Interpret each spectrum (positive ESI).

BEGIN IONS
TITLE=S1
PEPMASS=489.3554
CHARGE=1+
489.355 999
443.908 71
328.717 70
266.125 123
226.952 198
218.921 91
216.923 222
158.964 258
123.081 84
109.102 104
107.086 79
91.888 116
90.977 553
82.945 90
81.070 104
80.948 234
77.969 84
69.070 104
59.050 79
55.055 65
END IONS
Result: Composition C28H50NaO5+; not identified further. Another ion of the same compound would help confirm this. Some main peaks are unassigned, so the spectrum may be mixed. Observed at 6.7 min.

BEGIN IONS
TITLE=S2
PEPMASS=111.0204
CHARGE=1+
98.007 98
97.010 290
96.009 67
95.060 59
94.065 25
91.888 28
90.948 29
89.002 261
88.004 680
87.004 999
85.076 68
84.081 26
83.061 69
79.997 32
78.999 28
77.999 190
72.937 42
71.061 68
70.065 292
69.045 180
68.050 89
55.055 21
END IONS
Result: No annotation. Observed at 6.7 min.

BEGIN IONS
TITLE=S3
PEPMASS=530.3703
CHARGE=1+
514.347 353
513.343 999 C28H49O8+ loss of NH3
428.273 81
427.269 295 C23H39O7+
299.258 205 C18H35O3+
281.247 146 C18H33O2+
263.237 120 C18H31O+
258.178 107
257.175 663 C14H25O4+
245.226 81 C18H29+
239.164 238 C14H23O3+
221.154 212 C14H21O2+
189.113 683 C9H17O4+
171.102 458 C9H15O3+
153.091 247 C9H13O2+
135.081 105 C9H11O+
125.096 690 C8H13O+
119.086 113 C9H11+
109.101 94 C8H13+
107.086 184 C8H11+
97.101 512 C7H13+
95.086 109 C7H11+
93.070 99 C7H9+
83.086 172 C6H11+
81.070 129 C6H9+
69.070 646 C5H9+
67.055 107 C5H7+
55.055 99 C4H7+
END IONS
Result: Best ion formula, uncertain: C28H52NO8+. Confidence 0.56. Observed at 6.6 min.

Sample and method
Organism or sample type: Homo sapiens
MS platform: Q Exactive
Study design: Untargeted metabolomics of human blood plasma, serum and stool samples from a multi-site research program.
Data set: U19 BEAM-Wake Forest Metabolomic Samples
Keywords: Serum, Plasma, Fecal
Repository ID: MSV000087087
